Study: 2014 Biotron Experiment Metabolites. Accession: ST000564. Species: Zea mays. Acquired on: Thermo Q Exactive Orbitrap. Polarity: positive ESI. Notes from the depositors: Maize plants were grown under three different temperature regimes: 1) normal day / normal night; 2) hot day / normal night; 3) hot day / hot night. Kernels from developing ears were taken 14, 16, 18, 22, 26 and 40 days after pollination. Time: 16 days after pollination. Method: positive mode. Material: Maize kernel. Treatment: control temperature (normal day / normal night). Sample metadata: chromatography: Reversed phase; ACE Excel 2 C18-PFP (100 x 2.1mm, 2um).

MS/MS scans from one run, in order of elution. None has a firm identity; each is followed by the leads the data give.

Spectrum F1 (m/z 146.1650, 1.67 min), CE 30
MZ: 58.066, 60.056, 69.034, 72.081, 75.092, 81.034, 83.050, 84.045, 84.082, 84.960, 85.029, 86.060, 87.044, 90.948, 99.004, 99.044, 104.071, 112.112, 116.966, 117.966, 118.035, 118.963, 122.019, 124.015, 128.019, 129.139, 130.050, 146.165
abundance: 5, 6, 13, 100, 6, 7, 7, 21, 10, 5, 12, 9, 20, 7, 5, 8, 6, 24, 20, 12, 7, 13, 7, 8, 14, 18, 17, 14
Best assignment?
By mass alone: 129.139 C7H17N2+, 75.092 C3H11N2+, 72.081 C4H10N+, 58.066 C3H8N+. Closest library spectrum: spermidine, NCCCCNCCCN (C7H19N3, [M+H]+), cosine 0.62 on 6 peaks; too weak to name it. The spectrum may be mixed.

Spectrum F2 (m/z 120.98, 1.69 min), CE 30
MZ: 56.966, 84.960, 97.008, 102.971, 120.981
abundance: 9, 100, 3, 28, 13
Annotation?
Likely inorganic or metal-containing ion. Confidence 0.80.

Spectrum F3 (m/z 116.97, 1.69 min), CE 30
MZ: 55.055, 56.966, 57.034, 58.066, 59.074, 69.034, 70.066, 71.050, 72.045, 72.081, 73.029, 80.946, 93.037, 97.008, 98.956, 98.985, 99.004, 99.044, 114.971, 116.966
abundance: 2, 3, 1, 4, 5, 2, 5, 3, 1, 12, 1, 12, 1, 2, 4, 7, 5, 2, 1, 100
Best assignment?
No annotation. The spectrum may be mixed.

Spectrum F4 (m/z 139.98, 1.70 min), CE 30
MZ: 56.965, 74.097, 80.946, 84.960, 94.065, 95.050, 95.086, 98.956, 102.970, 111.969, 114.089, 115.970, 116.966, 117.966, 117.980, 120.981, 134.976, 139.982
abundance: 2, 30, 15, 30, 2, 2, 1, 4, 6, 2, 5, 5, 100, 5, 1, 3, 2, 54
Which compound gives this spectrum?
Likely inorganic or metal-containing ion. Confidence 0.80.

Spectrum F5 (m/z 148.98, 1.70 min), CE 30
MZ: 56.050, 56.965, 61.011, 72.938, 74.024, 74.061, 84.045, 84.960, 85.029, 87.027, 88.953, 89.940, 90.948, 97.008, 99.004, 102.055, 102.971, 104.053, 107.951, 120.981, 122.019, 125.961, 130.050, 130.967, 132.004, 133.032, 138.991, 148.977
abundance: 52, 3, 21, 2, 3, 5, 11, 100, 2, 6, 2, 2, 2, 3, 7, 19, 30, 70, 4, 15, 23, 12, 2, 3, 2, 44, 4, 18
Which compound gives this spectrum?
Likely inorganic or metal-containing ion. A better scan would help confirm this. Confidence 0.78.

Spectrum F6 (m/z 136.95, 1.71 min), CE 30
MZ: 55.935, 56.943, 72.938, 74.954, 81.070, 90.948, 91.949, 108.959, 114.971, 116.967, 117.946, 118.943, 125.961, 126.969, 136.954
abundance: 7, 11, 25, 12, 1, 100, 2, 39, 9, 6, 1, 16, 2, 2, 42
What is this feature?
Likely inorganic or metal-containing ion. Confidence 0.80.

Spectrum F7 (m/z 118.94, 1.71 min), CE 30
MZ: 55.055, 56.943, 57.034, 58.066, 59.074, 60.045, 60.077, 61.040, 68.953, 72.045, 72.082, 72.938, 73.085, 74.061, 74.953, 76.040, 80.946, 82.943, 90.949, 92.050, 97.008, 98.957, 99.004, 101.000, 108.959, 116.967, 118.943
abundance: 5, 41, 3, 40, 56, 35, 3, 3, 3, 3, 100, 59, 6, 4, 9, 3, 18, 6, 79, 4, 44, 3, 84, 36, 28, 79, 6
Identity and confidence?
Unknown.

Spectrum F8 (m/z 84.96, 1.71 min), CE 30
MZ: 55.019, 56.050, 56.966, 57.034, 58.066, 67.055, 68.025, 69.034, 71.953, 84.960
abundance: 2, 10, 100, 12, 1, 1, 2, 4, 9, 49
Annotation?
Unassigned.

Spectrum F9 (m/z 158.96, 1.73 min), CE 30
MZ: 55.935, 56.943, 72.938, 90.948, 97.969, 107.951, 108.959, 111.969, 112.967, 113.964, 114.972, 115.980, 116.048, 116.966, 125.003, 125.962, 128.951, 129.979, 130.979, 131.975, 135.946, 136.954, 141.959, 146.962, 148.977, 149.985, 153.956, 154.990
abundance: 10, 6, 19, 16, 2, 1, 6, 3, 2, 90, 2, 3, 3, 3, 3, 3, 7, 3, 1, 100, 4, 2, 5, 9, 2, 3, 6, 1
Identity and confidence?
Likely inorganic or metal-containing ion. Confidence 0.80.

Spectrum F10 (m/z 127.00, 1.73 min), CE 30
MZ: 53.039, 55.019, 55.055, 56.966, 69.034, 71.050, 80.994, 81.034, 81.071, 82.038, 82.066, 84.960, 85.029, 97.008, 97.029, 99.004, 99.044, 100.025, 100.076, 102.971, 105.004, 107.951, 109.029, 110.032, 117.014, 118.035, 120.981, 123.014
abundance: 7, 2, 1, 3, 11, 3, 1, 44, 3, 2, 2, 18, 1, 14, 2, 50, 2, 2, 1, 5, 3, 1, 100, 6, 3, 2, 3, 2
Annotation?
Unknown. The spectrum may be mixed.

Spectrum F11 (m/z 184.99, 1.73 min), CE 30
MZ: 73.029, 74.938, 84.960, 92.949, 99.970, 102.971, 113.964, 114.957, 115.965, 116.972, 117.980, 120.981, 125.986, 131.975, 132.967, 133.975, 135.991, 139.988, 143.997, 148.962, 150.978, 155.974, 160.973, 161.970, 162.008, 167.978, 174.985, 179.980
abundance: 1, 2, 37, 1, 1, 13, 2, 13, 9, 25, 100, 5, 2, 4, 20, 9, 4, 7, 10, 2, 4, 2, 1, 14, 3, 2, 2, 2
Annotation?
Likely inorganic or metal-containing ion. Confidence 0.80.

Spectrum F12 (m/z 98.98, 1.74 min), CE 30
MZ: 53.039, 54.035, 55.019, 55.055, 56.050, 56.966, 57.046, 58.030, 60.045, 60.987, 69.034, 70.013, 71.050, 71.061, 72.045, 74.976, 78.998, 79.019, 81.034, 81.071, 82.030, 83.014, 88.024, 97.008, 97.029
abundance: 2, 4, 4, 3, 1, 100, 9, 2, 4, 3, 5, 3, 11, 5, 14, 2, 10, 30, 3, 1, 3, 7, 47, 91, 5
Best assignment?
Not annotated.

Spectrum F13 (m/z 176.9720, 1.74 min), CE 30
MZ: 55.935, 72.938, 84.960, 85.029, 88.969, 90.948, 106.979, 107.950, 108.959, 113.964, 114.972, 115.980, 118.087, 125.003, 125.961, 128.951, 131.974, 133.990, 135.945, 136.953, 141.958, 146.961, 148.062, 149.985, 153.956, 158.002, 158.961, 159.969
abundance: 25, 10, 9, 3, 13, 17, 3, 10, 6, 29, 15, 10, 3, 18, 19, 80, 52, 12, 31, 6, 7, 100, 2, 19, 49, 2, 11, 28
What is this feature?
Likely inorganic or metal-containing ion. Confidence 0.80.

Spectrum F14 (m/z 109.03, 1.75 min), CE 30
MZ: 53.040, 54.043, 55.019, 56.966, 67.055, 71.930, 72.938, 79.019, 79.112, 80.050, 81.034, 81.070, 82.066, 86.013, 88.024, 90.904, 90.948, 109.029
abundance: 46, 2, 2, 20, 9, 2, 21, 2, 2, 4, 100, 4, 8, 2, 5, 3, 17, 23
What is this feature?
By mass alone: 81.034 C5H5O+, 53.040 C4H5+.

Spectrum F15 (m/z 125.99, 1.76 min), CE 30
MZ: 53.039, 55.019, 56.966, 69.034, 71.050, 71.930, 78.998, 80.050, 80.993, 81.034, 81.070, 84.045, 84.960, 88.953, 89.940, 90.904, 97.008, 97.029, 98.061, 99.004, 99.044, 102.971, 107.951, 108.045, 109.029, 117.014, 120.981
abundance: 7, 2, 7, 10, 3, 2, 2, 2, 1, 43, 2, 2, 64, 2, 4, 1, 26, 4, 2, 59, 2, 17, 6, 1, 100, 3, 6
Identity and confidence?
Unassigned.
